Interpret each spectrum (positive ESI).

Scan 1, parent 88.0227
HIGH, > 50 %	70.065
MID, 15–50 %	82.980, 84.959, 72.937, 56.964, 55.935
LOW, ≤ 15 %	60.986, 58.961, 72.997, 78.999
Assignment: Unknown. tR 3.5 min.

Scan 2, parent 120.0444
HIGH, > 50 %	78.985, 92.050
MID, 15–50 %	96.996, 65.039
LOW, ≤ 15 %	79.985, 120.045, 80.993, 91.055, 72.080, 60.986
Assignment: Ion formula C7H6NO+; adduct and structure open. Much of the strong signal is not assigned to this ion. tR 3.5 min.

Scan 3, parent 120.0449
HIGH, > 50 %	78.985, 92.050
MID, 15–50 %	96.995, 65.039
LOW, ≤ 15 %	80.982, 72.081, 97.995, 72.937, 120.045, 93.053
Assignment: Ion formula C7H6NO+; adduct and structure open. Much of the strong signal is not assigned to this ion. tR 3.4 min.

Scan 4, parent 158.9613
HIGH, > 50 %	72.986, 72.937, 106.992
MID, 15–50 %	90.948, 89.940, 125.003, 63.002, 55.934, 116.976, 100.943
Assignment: Likely inorganic or metal-containing ion. tR 3.3 min.

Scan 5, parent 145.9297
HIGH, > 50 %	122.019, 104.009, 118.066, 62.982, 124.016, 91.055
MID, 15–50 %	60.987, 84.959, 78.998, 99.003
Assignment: Unknown. tR 3.3 min.

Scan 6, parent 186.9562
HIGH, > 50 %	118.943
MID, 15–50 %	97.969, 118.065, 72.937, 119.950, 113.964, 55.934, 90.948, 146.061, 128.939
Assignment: Likely inorganic or metal-containing ion. tR 3.3 min.

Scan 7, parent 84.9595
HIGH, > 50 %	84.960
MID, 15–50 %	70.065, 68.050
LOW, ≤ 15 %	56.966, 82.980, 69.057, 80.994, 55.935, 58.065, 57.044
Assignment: Mass differences fit CO to 56.966. tR 3.5 min.

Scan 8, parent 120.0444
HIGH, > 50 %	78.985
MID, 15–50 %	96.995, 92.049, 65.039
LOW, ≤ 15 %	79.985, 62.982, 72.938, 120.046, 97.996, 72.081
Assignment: Ion formula C7H6NO+; adduct and structure open. Much of the strong signal is not assigned to this ion. tR 3.5 min.

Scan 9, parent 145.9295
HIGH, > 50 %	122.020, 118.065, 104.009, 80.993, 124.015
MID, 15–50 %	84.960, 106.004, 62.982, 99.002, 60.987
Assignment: No annotation. tR 3.3 min.

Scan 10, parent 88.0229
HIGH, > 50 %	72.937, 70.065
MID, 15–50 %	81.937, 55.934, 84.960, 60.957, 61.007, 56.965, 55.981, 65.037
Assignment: No annotation. tR 3.4 min.

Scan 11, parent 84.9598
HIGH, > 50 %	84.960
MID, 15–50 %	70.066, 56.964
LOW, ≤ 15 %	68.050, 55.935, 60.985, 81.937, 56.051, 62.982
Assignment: Mass differences fit CO to 56.964. tR 3.5 min.

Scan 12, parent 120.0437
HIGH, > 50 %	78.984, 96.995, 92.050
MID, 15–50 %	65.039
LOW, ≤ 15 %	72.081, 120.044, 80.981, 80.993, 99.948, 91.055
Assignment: Ion formula C7H6NO+; adduct and structure open. Much of the strong signal is not assigned to this ion. tR 3.4 min.

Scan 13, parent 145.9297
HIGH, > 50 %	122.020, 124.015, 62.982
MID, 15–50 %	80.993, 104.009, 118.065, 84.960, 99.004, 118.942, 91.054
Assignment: Unassigned. tR 3.3 min.

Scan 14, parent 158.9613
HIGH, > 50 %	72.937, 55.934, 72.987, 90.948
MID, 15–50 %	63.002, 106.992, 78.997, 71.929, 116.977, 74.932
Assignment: Likely inorganic or metal-containing ion. This scan alone may not settle the call. tR 3.3 min.

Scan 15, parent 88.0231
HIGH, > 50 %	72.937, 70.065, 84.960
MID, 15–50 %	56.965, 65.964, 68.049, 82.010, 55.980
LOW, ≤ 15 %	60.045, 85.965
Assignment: No annotation. tR 3.4 min.

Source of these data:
Organism or sample type: Pseudomonas aurantiaca
Mass spectrometer: maXis
Preparation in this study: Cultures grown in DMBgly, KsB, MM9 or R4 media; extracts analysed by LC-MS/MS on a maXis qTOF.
This injection: strain: PB-St2
Study: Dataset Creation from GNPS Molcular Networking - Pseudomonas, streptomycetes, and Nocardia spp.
